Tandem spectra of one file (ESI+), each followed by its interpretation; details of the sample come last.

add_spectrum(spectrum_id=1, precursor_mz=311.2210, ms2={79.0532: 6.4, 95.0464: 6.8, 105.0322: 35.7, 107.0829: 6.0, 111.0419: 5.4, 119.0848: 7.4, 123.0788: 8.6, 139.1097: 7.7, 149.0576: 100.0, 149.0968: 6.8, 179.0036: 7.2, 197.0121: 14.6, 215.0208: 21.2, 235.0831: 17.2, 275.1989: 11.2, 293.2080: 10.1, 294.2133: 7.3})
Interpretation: Composition C18H31O4+; not identified further. This scan alone may not settle the call. Much of the strong signal is not assigned to this ion. Observed at 4.9 min.

add_spectrum(spectrum_id=2, precursor_mz=211.1316, ms2={77.0386: (6.7, "C6H5+"), 95.0474: (11.3, "C6H7O+"), 105.0328: (100.0, "C7H5O+"), 106.0352: 6.9, 149.0589: (55.0, "C9H9O2+ loss of C3H10O"), 150.0596: 4.5})
Interpretation: C12H19O3+; most likely C12H18O3 as [M+H]+. No structure assigned. This scan alone may not settle the call. Observed at 4.9 min.

add_spectrum(spectrum_id=3, precursor_mz=343.1514, ms2={91.0536: (6.2, "C7H7+"), 105.0323: (87.7, "C7H5O+"), 106.0345: 10.9, 123.0769: 7.1, 135.0441: (16.7, "C8H7O2+"), 141.0578: 6.1, 149.0583: (17.8, "C9H9O2+"), 151.0631: 6.7, 156.0774: 25.1, 157.0860: (13.1, "C8H13O3+"), 163.0743: (100.0, "C10H11O2+"), 179.0717: (19.9, "C10H11O3+"), 188.0681: 5.3, 197.0094: 7.1, 204.0411: 8.9, 215.0220: 5.4, 293.2116: 5.9})
Interpretation: [M+H]+ of C20H22O5; a weak lead is Di(propylene glycol) dibenzoate, CC(COCC(C)OC(=O)c1ccccc1)OC(=O)c1ccccc1 or something close to it. This scan alone may not settle the call. Observed at 5.0 min.
Possible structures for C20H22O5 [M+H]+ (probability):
Di(propylene glycol) dibenzoate, CC(COCC(C)OC(=O)c1ccccc1)OC(=O)c1ccccc1: 0.39
2-(2-benzoyloxypropoxy)propyl benzoate, CC(COC(=O)c1ccccc1)OCC(C)OC(=O)c1ccccc1: 0.23
3-(3-benzoyloxypropoxy)propyl benzoate, O=C(OCCCOCCCOC(=O)c1ccccc1)c1ccccc1: 0.09
3-(2-benzoyloxypropoxy)propyl benzoate, CC(COCCCOC(=O)c1ccccc1)OC(=O)c1ccccc1: 0.03
other: 0.26

add_spectrum(spectrum_id=4, precursor_mz=310.1225, ms2={71.0115: 7.2, 100.0197: 9.2, 116.0152: (22.4, "C4H6NOS+"), 118.0306: 17.1, 166.9559: (100.0, "C3H4O4PS+"), 168.9538: 3.6, 184.9654: 6.3, 205.1218: 4.3, 215.0197: 3.2})
Interpretation: Ion formula probably C12H25NO4PS+. Observed at 5.0 min.
Possible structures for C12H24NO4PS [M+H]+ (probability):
CCCCOP(=O)(OCCCC)SC=CC(=O)NC (in silico): 0.13
other: 0.87

add_spectrum(spectrum_id=5, precursor_mz=583.2330, ms2={117.0687: 3.2, 129.0675: 3.0, 131.0854: (5.0, "C10H11+"), 143.0871: (16.0, "C11H11+"), 149.0974: 2.7, 157.1007: 4.1, 159.1178: (4.7, "C12H15+"), 183.1152: 7.7, 195.1050: 3.0, 201.1266: 20.7, 202.1312: 4.1, 219.1375: 3.9, 223.1075: (3.9, "C14H16NaO+"), 261.1086: (3.4, "C13H18NaO4+"), 261.1485: 6.4, 267.1573: 4.5, 283.1287: (4.7, "C16H20NaO3+"), 313.0894: 3.4, 321.1660: (2.9, "C16H26NaO5+"), 332.1030: 6.8, 337.1021: (5.0, "C9H21O13+"), 343.1503: (17.9, "C18H24NaO5+"), 344.1511: 3.5, 347.1771: 3.8, 373.1656: 2.7, 387.2078: 4.7, 403.1751: (21.7, "C20H28NaO7+"), 404.1735: 7.8, 463.1930: 45.0, 464.1964: 10.7, 523.2137: (69.5, "C24H36NaO11+ loss of C2H4O2"), 524.2215: 16.2, 525.2216: 5.5, 580.3510: 9.4, 581.3497: 6.1, 583.2333: (100.0, "C26H40NaO13+ (precursor)")})
Interpretation: C26H40NaO13+; most likely C26H40O13 as [M+Na]+. No structure assigned. Observed at 5.0 min.

add_spectrum(spectrum_id=6, precursor_mz=575.2242, ms2={201.1263: 4.4, 261.1093: (56.9, "C13H18NaO4+"), 262.1123: 7.7, 337.1042: 100.0, 338.1075: 22.4, 365.1341: (14.6, "C20H22NaO5+"), 366.1364: 4.8})
Interpretation: Ion formula probably C31H36NaO9+. Observed at 5.1 min.

add_spectrum(spectrum_id=7, precursor_mz=360.1791, ms2={105.0321: (62.1, "C7H5O+"), 149.0612: (24.1, "C9H9O2+"), 155.1066: (5.7, "C9H15O2+"), 163.0744: (100.0, "C10H11O2+"), 164.0784: 5.5, 215.0197: 5.7})
Interpretation: [M+NH4]+ of C20H22O5; best candidate, uncertain: Di(propylene glycol) dibenzoate, CC(COCC(C)OC(=O)c1ccccc1)OC(=O)c1ccccc1. Class: Benzene and substituted derivatives. Observed at 5.1 min.
Possible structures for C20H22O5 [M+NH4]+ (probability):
Di(propylene glycol) dibenzoate, CC(COCC(C)OC(=O)c1ccccc1)OC(=O)c1ccccc1: 0.62
2-(2-benzoyloxypropoxy)propyl benzoate, CC(COC(=O)c1ccccc1)OCC(C)OC(=O)c1ccccc1: 0.14
2-(1-benzoyloxypropan-2-yloxy)propyl benzoate, CC(COC(=O)c1ccccc1)OC(C)COC(=O)c1ccccc1: 0.06
3-(3-benzoyloxypropoxy)propyl benzoate, O=C(OCCCOCCCOC(=O)c1ccccc1)c1ccccc1: 0.04
other: 0.14

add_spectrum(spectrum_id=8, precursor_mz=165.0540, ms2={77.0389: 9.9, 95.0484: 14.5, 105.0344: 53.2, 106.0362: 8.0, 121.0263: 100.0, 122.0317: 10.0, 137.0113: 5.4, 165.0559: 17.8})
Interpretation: Composition C9H9O3+; not identified further. This scan alone may not settle the call. Much of the strong signal is not assigned to this ion. Observed at 5.1 min.

add_spectrum(spectrum_id=9, precursor_mz=449.1756, ms2={89.0502: 2.7, 105.0325: 11.6, 147.1131: 3.2, 149.0224: 21.1, 149.0589: 68.2, 150.0632: 6.3, 163.0160: 2.8, 197.0128: 3.9, 215.0251: 5.2, 227.1231: (3.0, "C10H20NaO4+"), 229.0680: (17.8, "C8H14NaO6+"), 247.0898: 3.0, 327.1409: 12.3, 333.0891: 10.0, 337.0209: 34.3, 338.0280: 3.6, 393.0851: 23.4, 394.0891: 6.0, 447.2637: 9.8, 449.1767: (100.0, "C21H30NaO9+ (precursor)")})
Interpretation: Ion formula probably C21H30NaO9+. This scan alone may not settle the call. Observed at 5.2 min.

add_spectrum(spectrum_id=10, precursor_mz=348.2010, ms2={105.0322: (31.9, "C7H5O+"), 111.0449: 3.8, 113.0585: (17.2, "C6H9O2+"), 121.0272: (32.8, "C7H5O2+"), 122.0312: 3.8, 149.0591: (86.6, "C9H9O2+"), 150.0638: 9.2, 165.0535: (100.0, "C9H9O3+"), 166.0575: 13.9, 179.0013: 5.1, 215.0200: 5.2, 231.0044: 3.0})
Interpretation: Ion formula probably C16H30NO7+. Observed at 5.2 min.
Possible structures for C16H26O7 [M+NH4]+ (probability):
Tetraethylene glycol dimethacrylate, C=C(C)C(=O)OCCOCCOCCOCCOC(=O)C(=C)C: 0.43
other: 0.57

add_spectrum(spectrum_id=11, precursor_mz=669.2704, ms2={131.0840: 1.6, 149.0949: 1.7, 169.0996: 5.9, 185.1301: 3.2, 227.1407: (18.9, "C14H20NaO+"), 228.1451: 5.1, 245.1541: 1.6, 287.1615: 5.5, 288.1570: 1.8, 305.1772: 2.0, 309.1441: (3.5, "C18H22NaO3+"), 337.1039: 20.1, 338.1070: 4.6, 353.0988: 13.9, 354.1008: 3.8, 355.1080: 1.7, 355.1887: 1.6, 369.1643: (5.5, "C20H26NaO5+"), 409.1577: (3.1, "C13H29O14+"), 429.1846: (9.4, "C22H30NaO7+"), 430.1904: 3.1, 443.1343: (2.9, "C14H28NaO14+"), 461.1057: 3.3, 461.1546: (2.2, "C16H29O15+"), 479.1080: 1.7, 489.2086: (15.5, "C24H34NaO9+"), 490.2086: 2.8, 549.2294: 27.0, 550.2350: 7.5, 551.2262: 1.6, 609.1464: 1.6, 609.2494: (51.1, "C28H42NaO13+ loss of C2H4O2"), 610.2514: 16.5, 611.2572: 3.8, 667.3574: 2.1, 669.2703: (100.0, "C30H46NaO15+ (precursor)")})
Interpretation: Ion formula probably C30H46NaO15+. This scan alone may not settle the call. Observed at 5.3 min.

add_spectrum(spectrum_id=12, precursor_mz=463.1928, ms2={105.0346: (1.4, "C7H5O+"), 149.0571: (2.5, "C7H10NaO2+"), 215.0219: 1.6, 233.0738: 2.9, 234.0812: 1.6, 243.0864: 1.7, 251.1254: 1.4, 261.1126: 1.5, 347.1099: (15.4, "C16H20NaO7+"), 348.1116: 5.2, 461.2220: 2.8, 461.2861: 1.7, 463.1925: (100.0, "C22H32NaO9+ (precursor)")})
Interpretation: C22H32NaO9+; most likely C22H32O9 as [M+Na]+. No structure assigned. Observed at 5.3 min.

add_spectrum(spectrum_id=13, precursor_mz=315.1220, ms2={105.0322: (28.0, "C7H5O+ benzoyl"), 106.0351: 3.7, 149.0591: (100.0, "C9H9O2+ (*CCOC(=O)c1ccccc1)"), 150.0629: 13.3})
Interpretation: [M+H]+ of C18H18O5, probably Diethylene glycol dibenzoate, O=C(OCCOCCOC(=O)c1ccccc1)c1ccccc1. This scan alone may not settle the call. Observed at 5.4 min.
Possible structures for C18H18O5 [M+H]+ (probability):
Diethylene glycol dibenzoate, O=C(OCCOCCOC(=O)c1ccccc1)c1ccccc1: 0.82
other: 0.18

add_spectrum(spectrum_id=14, precursor_mz=211.0963, ms2={77.0372: (6.1, "C6H5+ phenyl"), 95.0475: (6.5, "C6H7O+"), 104.9979: 3.9, 105.0331: (100.0, "C7H5O+ benzoyl"), 106.0357: 14.0, 107.0663: 3.7, 149.0595: (66.2, "C9H9O2+ (*CCOC(=O)c1ccccc1)"), 150.0642: 4.7})
Interpretation: [M+H]+ of C11H14O4, probably 2-(2-Hydroxyethoxy)ethyl benzoate, O=C(OCCOCCO)c1ccccc1. Class: Benzene and substituted derivatives. Observed at 5.4 min.
Possible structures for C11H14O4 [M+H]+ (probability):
2-(2-Hydroxyethoxy)ethyl benzoate, O=C(OCCOCCO)c1ccccc1: 0.75
other: 0.25

add_spectrum(spectrum_id=15, precursor_mz=389.1997, ms2={93.0693: (11.4, "C7H9+"), 103.0535: (4.4, "C8H7+"), 105.0684: (100.0, "C8H9+"), 106.0723: 10.3, 119.0498: (4.3, "C8H7O+"), 121.0631: (24.4, "C8H9O+"), 126.0065: 5.5, 140.0053: 12.5, 149.0578: 4.1, 154.0015: 5.2, 163.0076: 7.3, 209.0005: 4.5, 219.0561: 17.2, 237.0623: 9.7, 265.0596: 6.8, 321.1219: 9.6})
Interpretation: Ion formula probably C22H29O6+. Observed at 5.4 min.

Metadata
Organism: Homo sapiens
MS platform: maXis
Study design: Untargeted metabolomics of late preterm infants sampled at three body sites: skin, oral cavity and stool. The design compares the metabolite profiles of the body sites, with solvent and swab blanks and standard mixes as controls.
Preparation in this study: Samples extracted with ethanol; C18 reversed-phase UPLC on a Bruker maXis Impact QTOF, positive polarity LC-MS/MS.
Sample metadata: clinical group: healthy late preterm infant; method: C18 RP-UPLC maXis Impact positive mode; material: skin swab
